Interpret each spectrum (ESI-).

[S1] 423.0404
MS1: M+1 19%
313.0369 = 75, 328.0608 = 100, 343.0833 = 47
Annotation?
Ion C18H15O10S-, likely [M-H]- of C18H16O10S; structure open. It comes off at 302 s. Collision energy 30.

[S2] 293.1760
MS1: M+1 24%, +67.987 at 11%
136.0892 = 100 C9H12O-•, 177.0925 = 27 C11H13O2-, 192.1149 = 66 C12H16O2-•, 193.1594 = 69 C13H21O-, 220.1487 = 25, 221.1561 = 43
Which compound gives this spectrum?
Tentatively CC(C)(C)C1=CC(O)(CCC(=O)O)C=C(C(C)(C)C)C1=O (C17H26O4, [M-H]-). Likely class: Prenol lipids. (p = 0.62). It comes off at 301 s. Collision energy 30.
Ranked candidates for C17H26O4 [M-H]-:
CC(C)(C)C1=CC(O)(CCC(=O)O)C=C(C(C)(C)C)C1=O 62%
2-(3,5-ditert-butyl-4-hydroxyphenoxy)propanoic acid, CC(Oc1cc(C(C)(C)C)c(O)c(C(C)(C)C)c1)C(=O)O 7%
other 31%

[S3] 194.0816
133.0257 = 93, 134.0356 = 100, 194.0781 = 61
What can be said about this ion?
Ion C10H12NO3-, likely [M-H]- of C10H13NO3; structure open. Much of the strong signal is not assigned to this ion. It comes off at 299 s. Collision energy 30.

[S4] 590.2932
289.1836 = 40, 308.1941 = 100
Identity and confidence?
Ion formula probably C28H45O13-. What was isolated is the M+1 isotope of that ion. It comes off at 292 s. Collision energy 30.

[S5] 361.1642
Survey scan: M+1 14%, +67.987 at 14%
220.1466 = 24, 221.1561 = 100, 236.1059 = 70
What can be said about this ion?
The ion is C18H26NaO6-. Another ion of the same compound would help confirm this. It comes off at 292 s. Collision energy 30.

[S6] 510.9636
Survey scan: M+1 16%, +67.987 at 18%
313.0349 = 20 C16H9O7-, 415.9850 = 23 C15H12O10S2-•, 431.0062 = 100 C17H12NaO10S- (SO3 lost)
What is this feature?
Ion formula probably C17H12NaO13S2-. Another ion of the same compound would help confirm this. (p = 0.74). It comes off at 300 s. Collision energy 30.

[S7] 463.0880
146.1330 = 23, 152.9995 = 18, 300.0275 = 100 C15H8O7-•, 301.0378 = 38
What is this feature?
Tentatively Hyperoside, O=c1c(OC2OC(CO)C(O)C(O)C2O)c(-c2ccc(O)c(O)c2)oc2cc(O)cc(O)c12 or a related isomer (C21H20O12, [M-H]-). Likely class: Flavonoids. (p = 0.61). It comes off at 295 s. Collision energy 30.
Ranked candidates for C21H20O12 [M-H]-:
Hyperoside, O=c1c(OC2OC(CO)C(O)C(O)C2O)c(-c2ccc(O)c(O)c2)oc2cc(O)cc(O)c12 34%
Isoquercitroside, O=c1c(OC2OC(C(O)CO)C(O)C2O)c(-c2ccc(O)c(O)c2)oc2cc(O)cc(O)c12 5%
O=c1c(OC2OC(CO)C(O)C(O)C2O)c(-c2cc(O)c(O)c(O)c2)oc2cc(O)ccc12 3%
other 58%

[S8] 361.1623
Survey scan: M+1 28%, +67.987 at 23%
220.1460 = 36 C14H20O2-•, 221.1549 = 100 C14H21O2-, 236.1048 = 79 C13H16O4-•
Annotation?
Ion formula probably C18H26NaO6-. Another ion of the same compound would help confirm this. (p = 0.51). It comes off at 296 s. Collision energy 30.

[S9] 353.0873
135.0460 = 19, 173.0444 = 35 C7H9O5- (*C1CC(O)(C(=O)O)CC(O)C1O), 191.0559 = 100 C7H11O6- quinate, 221.1570 = 14
Best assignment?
Likely Chlorogenic Acid, O=C(C=Cc1ccc(O)c(O)c1)OC1CC(O)(C(=O)O)CC(O)C1O (C16H18O9, [M-H]-). Likely class: Organooxygen compounds. (p = 0.86). It comes off at 295 s. Collision energy 30.
Ranked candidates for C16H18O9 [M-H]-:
Chlorogenic Acid, O=C(C=Cc1ccc(O)c(O)c1)OC1CC(O)(C(=O)O)CC(O)C1O 86%
other 14%

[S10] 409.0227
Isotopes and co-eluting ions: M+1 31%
299.0216 = 22, 314.0444 = 100 C16H10O7-•
Annotation?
Ion C17H13O10S-, likely [M-H]- of C17H14O10S; structure open. Likely class: Flavonoids. (p = 0.99). It comes off at 299 s. Collision energy 30.

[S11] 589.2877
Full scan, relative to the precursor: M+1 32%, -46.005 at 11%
191.1441 = 24 C13H19O-, 209.1207 = 19, 245.1921 = 58 C17H25O-, 253.0936 = 22 C9H17O8-, 263.1968 = 16, 289.1809 = 100 C18H25O3-, 307.1930 = 71
Best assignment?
Ion formula probably C28H45O13-. (p = 0.80). It comes off at 296 s. Collision energy 30.

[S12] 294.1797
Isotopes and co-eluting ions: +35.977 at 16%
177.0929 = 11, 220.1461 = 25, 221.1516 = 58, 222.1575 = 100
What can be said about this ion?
The ion is C17H25O4-. What was isolated is the M+1 isotope of that ion. It comes off at 292 s. Collision energy 30.

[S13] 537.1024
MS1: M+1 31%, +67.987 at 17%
179.0352 = 16 C9H7O4- caffeate, 201.0187 = 9, 353.6316 = 7, 375.0702 = 100
What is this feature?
Likely 3,4-di-O-caffeoylquinic acid, O=C(C=Cc1ccc(O)c(O)c1)OC1CC(O)(C(=O)O)CC(O)C1OC(=O)C=Cc1ccc(O)c(O)c1 (C25H24O12, [M+Na-2H]-). Likely class: Organooxygen compounds. Another ion of the same compound would help confirm this. (p = 0.74). It comes off at 292 s. Collision energy 30.

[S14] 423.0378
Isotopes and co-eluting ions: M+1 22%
313.0349 = 76 C16H9O7-, 328.0605 = 100, 343.0814 = 27 C18H15O7- (SO3 lost)
What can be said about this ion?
Ion C18H15O10S-, likely [M-H]- of C18H16O10S; structure open. Likely class: Flavonoids. (p = 0.98). It comes off at 300 s. Collision energy 30.
Ranked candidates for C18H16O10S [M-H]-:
Mikanin 3-O-sulfate, COc1ccc(-c2oc3cc(OC)c(OC)c(O)c3c(=O)c2OS(=O)(=O)O)cc1 6%
Quercetin 7,3',4'-trimethyl ether 3-sulfate, COc1cc(O)c2c(=O)c(OS(=O)(=O)O)c(-c3ccc(OC)c(OC)c3)oc2c1 4%
COc1ccc(-c2oc3cc(OS(=O)(=O)O)c(OC)c(O)c3c(=O)c2OC)cc1 (in silico) 4%
other 86%

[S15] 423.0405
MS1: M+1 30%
313.0357 = 85 C16H9O7-, 328.0593 = 100 C17H12O7-•, 343.0831 = 36 C18H15O7- (SO3 lost)
Identity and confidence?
Ion C18H15O10S-, likely [M-H]- of C18H16O10S; structure open. Likely class: Flavonoids. (p = 0.98). It comes off at 291 s. Collision energy 30.
Ranked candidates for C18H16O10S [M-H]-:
Mikanin 3-O-sulfate, COc1ccc(-c2oc3cc(OC)c(OC)c(O)c3c(=O)c2OS(=O)(=O)O)cc1 6%
Quercetin 7,3',4'-trimethyl ether 3-sulfate, COc1cc(O)c2c(=O)c(OS(=O)(=O)O)c(-c3ccc(OC)c(OC)c3)oc2c1 4%
COc1ccc(-c2oc3cc(OS(=O)(=O)O)c(OC)c(O)c3c(=O)c2OC)cc1 (in silico) 4%
other 86%

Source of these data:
Organism or sample type: Ipomoea batatas
MS platform: Shimadzu LCMS-9030
Study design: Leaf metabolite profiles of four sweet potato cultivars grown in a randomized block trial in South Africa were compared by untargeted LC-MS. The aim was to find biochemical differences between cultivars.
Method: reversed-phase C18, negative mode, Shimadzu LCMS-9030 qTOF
Material: leaves
Extract: 80% methanol
Strain: Atacama
Run details: number: 3
Title: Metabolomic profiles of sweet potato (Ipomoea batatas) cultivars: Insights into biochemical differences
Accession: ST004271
